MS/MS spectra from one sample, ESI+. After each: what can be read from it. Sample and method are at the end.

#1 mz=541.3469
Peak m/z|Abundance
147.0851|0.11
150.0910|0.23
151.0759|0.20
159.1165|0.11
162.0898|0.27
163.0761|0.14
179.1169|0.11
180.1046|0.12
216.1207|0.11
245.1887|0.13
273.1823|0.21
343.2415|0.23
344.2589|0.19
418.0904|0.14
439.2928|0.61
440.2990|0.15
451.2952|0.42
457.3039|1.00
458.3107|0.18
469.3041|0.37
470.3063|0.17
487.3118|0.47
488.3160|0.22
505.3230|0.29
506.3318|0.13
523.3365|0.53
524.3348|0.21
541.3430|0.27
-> Likely formula C28H48N2O8 ([M+H]+, ion C28H49N2O8+). Retention time: 6.3 min.
Peak assignments: 541.3430 C28H49N2O8+ precursor | 523.3365 C28H47N2O7+ (loss of H2O) | 506.3318 C28H46N2O6+• | 505.3230 C28H45N2O6+ (loss of 2 H2O) | 469.3041 C28H41N2O4+ (loss of H8O4) | 458.3107 C24H44NO7+ (loss of C4H5NO) | 457.3039 C27H41N2O4+ (loss of CH8O4) | 451.2952 C28H39N2O3+ (loss of H10O5) | 439.2928 C27H39N2O3+ | 344.2589 C22H34NO2+ | 273.1823 C18H25O2+ | 245.1887 C17H25O+ | 216.1207 C10H18NO4+ | 179.1169 C10H15N2O+ | 162.0898 C10H12NO+ | 159.1165 C12H15+ | 150.0910 C9H12NO+

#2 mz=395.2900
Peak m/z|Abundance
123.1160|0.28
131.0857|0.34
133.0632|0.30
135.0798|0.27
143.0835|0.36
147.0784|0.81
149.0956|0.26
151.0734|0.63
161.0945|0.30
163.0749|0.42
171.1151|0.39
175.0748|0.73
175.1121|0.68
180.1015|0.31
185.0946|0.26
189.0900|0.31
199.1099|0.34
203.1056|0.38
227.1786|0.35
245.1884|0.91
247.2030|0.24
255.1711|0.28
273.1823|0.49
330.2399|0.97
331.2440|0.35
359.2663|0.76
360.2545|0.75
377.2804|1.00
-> Tentative composition C22H39N2O4+. The call may need more than this one scan. Retention time: 6.3 min.
Peak assignments: 377.2804 C22H37N2O3+ (loss of H2O) | 359.2663 C22H35N2O2+ (loss of 2 H2O) | 330.2399 C21H32NO2+ (loss of CH7NO2) | 255.1711 C13H23N2O3+ | 247.2030 C17H27O+ | 245.1884 C17H25O+ | 203.1056 C13H15O2+ | 199.1099 C14H15O+ | 189.0900 C12H13O2+ | 185.0946 C13H13O+ | 180.1015 C10H14NO2+ | 175.1121 C12H15O+ | 175.0748 C11H11O2+ | 171.1151 C13H15+ | 163.0749 C10H11O2+ | 161.0945 C11H13O+ | 149.0956 C10H13O+ | 135.0798 C9H11O+ | 133.0632 C9H9O+ | 131.0857 C10H11+ | 123.1160 C9H15+

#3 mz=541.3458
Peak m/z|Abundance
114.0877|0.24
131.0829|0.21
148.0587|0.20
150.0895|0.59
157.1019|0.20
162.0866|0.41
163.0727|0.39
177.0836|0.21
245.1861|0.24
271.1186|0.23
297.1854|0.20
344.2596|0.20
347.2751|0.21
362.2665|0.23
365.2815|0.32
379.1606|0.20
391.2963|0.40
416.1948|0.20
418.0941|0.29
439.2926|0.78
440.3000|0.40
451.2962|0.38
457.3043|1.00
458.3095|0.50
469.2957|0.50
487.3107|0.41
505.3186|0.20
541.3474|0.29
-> Tentative composition C28H49N2O8+. A better scan would help confirm this. Retention time: 6.4 min.
Peak assignments: 541.3474 C28H49N2O8+ precursor | 487.3107 C25H45NO8+• | 458.3095 C24H44NO7+ (loss of C4H5NO) | 457.3043 C27H41N2O4+ (loss of CH8O4) | 440.3000 C24H42NO6+ | 439.2926 C27H39N2O3+ | 391.2963 C23H39N2O3+ | 365.2815 C26H37O+ | 362.2665 C22H36NO3+ | 347.2751 C19H39O5+ | 297.1854 C20H25O2+ | 271.1186 C16H17NO3+• | 245.1861 C12H25N2O3+ | 150.0895 C9H12NO+ | 148.0587 C5H10NO4+

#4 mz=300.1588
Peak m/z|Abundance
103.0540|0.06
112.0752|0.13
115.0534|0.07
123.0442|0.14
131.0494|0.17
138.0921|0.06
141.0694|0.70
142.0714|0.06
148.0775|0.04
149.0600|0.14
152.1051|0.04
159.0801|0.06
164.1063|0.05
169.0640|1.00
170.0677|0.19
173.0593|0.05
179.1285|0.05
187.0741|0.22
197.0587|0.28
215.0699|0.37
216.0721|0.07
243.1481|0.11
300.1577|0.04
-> [M+H]+ of C18H21NO3; best candidate, uncertain: O=C(C=CC=CC=Cc1ccc(O)c(O)c1)N1CCCCC1. Retention time: 6.4 min.
Peak assignments: 300.1577 C18H22NO3+ precursor | 215.0699 C13H11O3+ (loss of C5H11N) | 197.0587 C13H9O2+ | 187.0741 C12H11O2+ | 173.0593 C11H9O2+ | 169.0640 C12H9O+ | 164.1063 C10H14NO+ | 159.0801 C11H11O+ | 149.0600 C9H9O2+ | 141.0694 C11H9+ | 131.0494 C9H7O+ | 123.0442 C7H7O2+ | 115.0534 C9H7+ | 112.0752 C6H10NO+ | 103.0540 C8H7+
Candidates for C18H21NO3 [M+H]+, with the chance of each: O=C(C=CC=CC=Cc1ccc(O)c(O)c1)N1CCCCC1: 0.68 | something else: 0.32

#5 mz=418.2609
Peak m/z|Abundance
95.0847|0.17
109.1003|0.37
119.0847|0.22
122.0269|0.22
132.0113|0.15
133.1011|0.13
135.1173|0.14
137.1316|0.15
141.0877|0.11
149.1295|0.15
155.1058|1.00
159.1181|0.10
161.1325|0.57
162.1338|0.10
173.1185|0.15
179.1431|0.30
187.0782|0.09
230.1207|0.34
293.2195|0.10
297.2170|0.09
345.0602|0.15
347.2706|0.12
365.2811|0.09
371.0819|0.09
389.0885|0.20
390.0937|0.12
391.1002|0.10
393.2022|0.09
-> Likely formula C21H39NO5S ([M+H]+, ion C21H40NO5S+). Retention time: 6.4 min.
Peak assignments: 230.1207 C11H20NO2S+ | 187.0782 C9H15O2S+ | 179.1431 C12H19O+ | 173.1185 C12H15N+• | 161.1325 C12H17+ | 155.1058 C9H15O2+ | 137.1316 C10H17+ | 135.1173 C10H15+ | 133.1011 C10H13+ | 132.0113 C4H6NO2S+ | 122.0269 C3H8NO2S+ | 119.0847 C9H11+ | 109.1003 C8H13+ | 95.0847 C7H11+

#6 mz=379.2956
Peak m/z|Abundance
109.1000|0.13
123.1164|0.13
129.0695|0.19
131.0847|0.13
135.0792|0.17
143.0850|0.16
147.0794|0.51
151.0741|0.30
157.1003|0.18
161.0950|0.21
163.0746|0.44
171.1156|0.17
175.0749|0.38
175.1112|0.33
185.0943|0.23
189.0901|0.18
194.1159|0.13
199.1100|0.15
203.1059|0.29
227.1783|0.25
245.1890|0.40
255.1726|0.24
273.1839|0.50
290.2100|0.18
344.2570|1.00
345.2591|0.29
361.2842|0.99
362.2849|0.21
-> Likely formula C22H38N2O3 ([M+H]+, ion C22H39N2O3+). Retention time: 6.4 min.
Peak assignments: 361.2842 C22H37N2O2+ (loss of H2O) | 344.2570 C22H34NO2+ (loss of H2O + NH3) | 290.2100 C18H28NO2+ (loss of C4H11NO) | 245.1890 C17H25O+ | 203.1059 C13H15O2+ | 199.1100 C14H15O+ | 194.1159 C11H16NO2+ | 189.0901 C12H13O2+ | 185.0943 C13H13O+ | 175.1112 C12H15O+ | 175.0749 C11H11O2+ | 171.1156 C13H15+ | 163.0746 C10H11O2+ | 161.0950 C11H13O+ | 157.1003 C12H13+ | 151.0741 C9H11O2+ | 147.0794 C10H11O+ | 143.0850 C11H11+ | 135.0792 C9H11O+ | 131.0847 C10H11+ | 129.0695 C10H9+ | 123.1164 C9H15+ | 109.1000 C8H13+

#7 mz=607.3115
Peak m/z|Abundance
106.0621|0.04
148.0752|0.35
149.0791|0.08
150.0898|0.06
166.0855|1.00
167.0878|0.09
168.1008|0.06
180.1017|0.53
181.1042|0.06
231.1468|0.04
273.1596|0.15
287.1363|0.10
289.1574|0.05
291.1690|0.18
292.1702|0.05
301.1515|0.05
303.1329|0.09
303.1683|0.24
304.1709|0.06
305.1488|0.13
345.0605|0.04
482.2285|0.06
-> Tentative composition C33H43N4O7+. Retention time: 6.4 min.
Peak assignments: 305.1488 C16H21N2O4+ | 303.1683 C17H23N2O3+ | 303.1329 C16H19N2O4+ | 291.1690 C16H23N2O3+ | 289.1574 C21H21O+ | 287.1363 C16H19N2O3+ | 273.1596 C16H21N2O2+ | 231.1468 C14H19N2O+ | 180.1017 C10H14NO2+ | 168.1008 C9H14NO2+ | 166.0855 C9H12NO2+ | 150.0898 C9H12NO+ | 148.0752 C9H10NO+

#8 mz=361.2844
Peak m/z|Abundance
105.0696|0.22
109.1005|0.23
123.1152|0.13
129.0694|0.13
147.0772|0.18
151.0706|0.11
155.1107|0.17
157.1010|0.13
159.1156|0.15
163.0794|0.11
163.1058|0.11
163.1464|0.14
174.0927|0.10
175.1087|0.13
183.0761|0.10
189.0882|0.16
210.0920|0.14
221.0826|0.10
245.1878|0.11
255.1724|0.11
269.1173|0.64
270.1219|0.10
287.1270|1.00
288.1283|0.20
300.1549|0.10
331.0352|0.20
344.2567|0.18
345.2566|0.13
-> Tentative composition C22H37N2O2+. Another ion of the same compound would help confirm this. Much of the strong signal is not assigned to this ion. Retention time: 6.5 min.

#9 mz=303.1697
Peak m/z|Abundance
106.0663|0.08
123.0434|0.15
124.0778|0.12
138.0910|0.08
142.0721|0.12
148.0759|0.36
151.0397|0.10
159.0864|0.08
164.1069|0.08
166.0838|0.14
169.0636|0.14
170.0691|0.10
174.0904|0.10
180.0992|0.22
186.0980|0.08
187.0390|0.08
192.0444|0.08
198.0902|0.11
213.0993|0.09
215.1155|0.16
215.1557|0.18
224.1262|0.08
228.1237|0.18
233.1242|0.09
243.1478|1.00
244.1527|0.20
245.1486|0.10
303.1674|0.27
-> Tentative composition C17H23N2O3+. Retention time: 6.5 min.
Peak assignments: 303.1674 C17H23N2O3+ precursor | 243.1478 C15H19N2O+ (loss of C2H4O2) | 228.1237 C14H16N2O+• | 224.1262 C12H18NO3+ (loss of C5H5N) | 215.1155 C13H15N2O+ (loss of C4H8O2) | 198.0902 C13H12NO+ | 187.0390 C11H7O3+ | 174.0904 C11H12NO+ | 169.0636 C12H9O+ | 164.1069 C10H14NO+ | 148.0759 C9H10NO+ | 138.0910 C8H12NO+ | 123.0434 C7H7O2+

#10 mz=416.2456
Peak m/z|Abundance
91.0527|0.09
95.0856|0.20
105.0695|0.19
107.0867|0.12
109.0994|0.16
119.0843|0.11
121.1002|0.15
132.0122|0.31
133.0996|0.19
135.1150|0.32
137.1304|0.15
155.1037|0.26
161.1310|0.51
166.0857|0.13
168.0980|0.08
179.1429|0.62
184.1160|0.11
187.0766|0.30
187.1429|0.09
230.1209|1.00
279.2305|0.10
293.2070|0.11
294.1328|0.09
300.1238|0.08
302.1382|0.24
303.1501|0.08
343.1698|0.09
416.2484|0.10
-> Low-mass fragments fit 121.1002 C9H13+, 105.0695 C8H9+, 95.0856 C7H11+. Retention time: 6.5 min.

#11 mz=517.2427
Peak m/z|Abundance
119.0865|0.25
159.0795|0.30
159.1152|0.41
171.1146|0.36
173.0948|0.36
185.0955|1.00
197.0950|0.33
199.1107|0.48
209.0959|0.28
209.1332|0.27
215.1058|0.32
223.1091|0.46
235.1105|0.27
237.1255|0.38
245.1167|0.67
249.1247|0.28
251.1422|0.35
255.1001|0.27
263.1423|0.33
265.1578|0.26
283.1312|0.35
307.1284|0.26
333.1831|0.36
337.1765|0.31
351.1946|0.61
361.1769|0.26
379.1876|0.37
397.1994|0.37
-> Likely formula C28H36O9 ([M+H]+, ion C28H37O9+). Retention time: 6.5 min.
Peak assignments: 397.1994 C24H29O5+ | 379.1876 C24H27O4+ | 351.1946 C23H27O3+ | 337.1765 C22H25O3+ | 333.1831 C23H25O2+ | 283.1312 C18H19O3+ | 265.1578 C19H21O+ | 263.1423 C19H19O+ | 255.1001 C16H15O3+ | 251.1422 C18H19O+ | 249.1247 C18H17O+ | 245.1167 C15H17O3+ | 237.1255 C17H17O+ | 235.1105 C17H15O+ | 215.1058 C14H15O2+ | 209.0959 C15H13O+ | 199.1107 C14H15O+ | 197.0950 C14H13O+ | 185.0955 C13H13O+ | 173.0948 C12H13O+ | 159.1152 C12H15+ | 159.0795 C11H11O+

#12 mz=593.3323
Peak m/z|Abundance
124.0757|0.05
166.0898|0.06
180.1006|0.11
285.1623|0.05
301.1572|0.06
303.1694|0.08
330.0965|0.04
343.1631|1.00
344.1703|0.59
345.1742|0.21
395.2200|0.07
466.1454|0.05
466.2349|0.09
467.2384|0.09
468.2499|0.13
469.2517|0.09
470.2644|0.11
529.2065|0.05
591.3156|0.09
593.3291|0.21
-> Likely formula C33H44N4O6 ([M+H]+, ion C33H45N4O6+). Likely class: Tetrapyrroles and derivatives. Retention time: 6.5 min.
Peak assignments: 593.3291 C33H45N4O6+ precursor | 467.2384 C28H35O6+ | 395.2200 C25H31O4+ | 344.1703 C19H24N2O4+• | 343.1631 C19H23N2O4+ | 330.0965 C17H16NO6+ | 303.1694 C17H23N2O3+ | 301.1572 C22H21O+ | 285.1623 C22H21+ | 180.1006 C10H14NO2+ | 124.0757 C7H10NO+
Candidates for C33H44N4O6 [M+H]+, with the chance of each: CCC1=C(C)C(=O)NC1CC1=NC(=Cc2[nH]c(CC3NC(=O)C(CC)C3C)c(C)c2CCC(=O)O)C(CCC(=O)O)=C1C (in silico): 0.12 | CCC=C(C)C(Cc1[nH]c(C=C2N=C(CC3NC(=O)C(C)=C3CC)C(C)=C2CCC(=O)O)c(CCC(=O)O)c1C)NC=O: 0.04 | something else: 0.84

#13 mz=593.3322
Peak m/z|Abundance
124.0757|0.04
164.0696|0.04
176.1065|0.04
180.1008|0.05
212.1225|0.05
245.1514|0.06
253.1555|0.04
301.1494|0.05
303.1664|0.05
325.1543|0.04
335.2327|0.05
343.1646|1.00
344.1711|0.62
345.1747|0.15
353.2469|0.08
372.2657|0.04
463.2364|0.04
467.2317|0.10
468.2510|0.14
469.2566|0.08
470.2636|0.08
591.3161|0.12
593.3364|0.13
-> Likely formula C33H44N4O6 ([M+H]+, ion C33H45N4O6+). Retention time: 6.6 min.
Peak assignments: 593.3364 C33H45N4O6+ precursor | 469.2566 C28H37O6+ | 468.2510 C31H34NO3+ | 467.2317 C30H31N2O3+ | 463.2364 C31H31N2O2+ | 372.2657 C27H34N+ | 353.2469 C24H33O2+ | 344.1711 C19H24N2O4+• | 343.1646 C19H23N2O4+ | 335.2327 C19H31N2O3+ | 325.1543 C19H21N2O3+ | 301.1494 C12H21N4O5+ | 212.1225 C6H18N3O5+ | 180.1008 C10H14NO2+ | 176.1065 C11H14NO+ | 164.0696 C9H10NO2+ | 124.0757 C7H10NO+
Candidates for C33H44N4O6 [M+H]+, with the chance of each: CCC1=C(C)C(=O)NC1CC1=NC(=Cc2[nH]c(CC3NC(=O)C(CC)C3C)c(C)c2CCC(=O)O)C(CCC(=O)O)=C1C (in silico): 0.12 | CCC=C(C)C(Cc1[nH]c(C=C2N=C(CC3NC(=O)C(C)=C3CC)C(C)=C2CCC(=O)O)c(CCC(=O)O)c1C)NC=O: 0.04 | something else: 0.84

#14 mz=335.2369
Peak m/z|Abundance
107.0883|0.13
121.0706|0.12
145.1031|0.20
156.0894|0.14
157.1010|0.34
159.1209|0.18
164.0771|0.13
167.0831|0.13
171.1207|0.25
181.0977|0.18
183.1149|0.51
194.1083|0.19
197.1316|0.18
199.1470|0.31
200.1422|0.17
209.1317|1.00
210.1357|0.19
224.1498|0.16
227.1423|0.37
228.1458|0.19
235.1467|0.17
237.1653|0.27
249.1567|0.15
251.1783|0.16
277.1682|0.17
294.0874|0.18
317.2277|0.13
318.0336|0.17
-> Tentative composition C24H31O+. May be an in-source fragment. Much of the strong signal is not assigned to this ion. Retention time: 6.6 min.

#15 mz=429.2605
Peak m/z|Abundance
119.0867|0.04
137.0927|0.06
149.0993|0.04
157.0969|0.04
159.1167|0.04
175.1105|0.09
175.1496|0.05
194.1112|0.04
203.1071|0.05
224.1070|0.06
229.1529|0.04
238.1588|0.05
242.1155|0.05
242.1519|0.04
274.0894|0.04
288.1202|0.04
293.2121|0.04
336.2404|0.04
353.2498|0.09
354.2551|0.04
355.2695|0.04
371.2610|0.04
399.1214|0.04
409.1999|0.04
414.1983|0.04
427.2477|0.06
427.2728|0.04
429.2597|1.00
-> Tentative composition C24H38NaO5+. Retention time: 6.7 min.

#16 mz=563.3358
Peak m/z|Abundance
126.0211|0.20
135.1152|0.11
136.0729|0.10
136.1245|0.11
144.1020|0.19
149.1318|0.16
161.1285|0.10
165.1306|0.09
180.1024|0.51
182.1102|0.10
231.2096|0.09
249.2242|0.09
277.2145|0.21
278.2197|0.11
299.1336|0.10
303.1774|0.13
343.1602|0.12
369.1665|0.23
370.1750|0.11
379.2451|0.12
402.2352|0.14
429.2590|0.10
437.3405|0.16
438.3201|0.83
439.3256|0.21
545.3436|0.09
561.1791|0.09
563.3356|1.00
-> Low-mass fragments fit 149.1318 C11H17+, 144.1020 C7H14NO2+. Retention time: 6.7 min.

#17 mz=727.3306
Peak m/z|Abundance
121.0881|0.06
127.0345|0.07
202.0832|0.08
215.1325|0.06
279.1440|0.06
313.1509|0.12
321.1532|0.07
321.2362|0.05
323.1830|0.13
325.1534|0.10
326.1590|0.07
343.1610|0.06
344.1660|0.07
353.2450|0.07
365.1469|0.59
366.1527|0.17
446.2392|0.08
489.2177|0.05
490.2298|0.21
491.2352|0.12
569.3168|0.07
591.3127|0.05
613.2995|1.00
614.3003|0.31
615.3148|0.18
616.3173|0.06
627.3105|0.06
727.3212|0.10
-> Likely formula C38H48N4O9 ([M+Na]+, ion C38H48N4NaO9+). Retention time: 6.7 min.
Peak assignments: 727.3212 C38H48N4NaO9+ precursor | 321.2362 C15H33N2O5+ | 202.0832 C10H13NNaO2+

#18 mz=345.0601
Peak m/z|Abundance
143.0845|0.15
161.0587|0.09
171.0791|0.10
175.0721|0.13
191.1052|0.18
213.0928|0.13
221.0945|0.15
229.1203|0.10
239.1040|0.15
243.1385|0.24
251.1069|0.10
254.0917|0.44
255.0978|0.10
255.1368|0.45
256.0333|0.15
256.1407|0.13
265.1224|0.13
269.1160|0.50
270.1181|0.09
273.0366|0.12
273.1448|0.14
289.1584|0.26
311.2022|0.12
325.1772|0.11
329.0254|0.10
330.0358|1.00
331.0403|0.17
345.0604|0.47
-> Tentative composition C17H13O8+. Much of the strong signal is not assigned to this ion. Retention time: 6.7 min.

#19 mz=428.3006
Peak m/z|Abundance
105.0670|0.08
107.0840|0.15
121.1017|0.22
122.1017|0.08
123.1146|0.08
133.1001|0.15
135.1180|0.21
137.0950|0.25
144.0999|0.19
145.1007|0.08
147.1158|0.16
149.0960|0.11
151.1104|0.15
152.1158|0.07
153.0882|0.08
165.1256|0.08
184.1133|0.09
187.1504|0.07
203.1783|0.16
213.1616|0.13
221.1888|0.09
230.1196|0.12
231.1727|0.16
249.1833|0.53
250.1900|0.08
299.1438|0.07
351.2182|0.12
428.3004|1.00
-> A weak lead: CAR 16:2;O2, C23H41NO6, [M+H]+. Retention time: 6.7 min.
Peak assignments: 428.3004 C23H42NO6+ precursor | 250.1900 C16H26O2+• | 249.1833 C16H25O2+ | 231.1727 C16H23O+ | 221.1888 C15H25O+ | 213.1616 C16H21+ | 203.1783 C15H23+ | 165.1256 C11H17O+ | 151.1104 C10H15O+ | 149.0960 C10H13O+ | 147.1158 C11H15+ | 137.0950 C9H13O+ | 133.1001 C10H13+ | 121.1017 C9H13+ | 107.0840 C8H11+

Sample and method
Listed for the study as a whole: Homo sapiens, Rattus norvegicus
Acquired on: maXis
Preparation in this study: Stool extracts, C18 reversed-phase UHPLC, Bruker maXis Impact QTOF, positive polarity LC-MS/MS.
Material: stool
Method: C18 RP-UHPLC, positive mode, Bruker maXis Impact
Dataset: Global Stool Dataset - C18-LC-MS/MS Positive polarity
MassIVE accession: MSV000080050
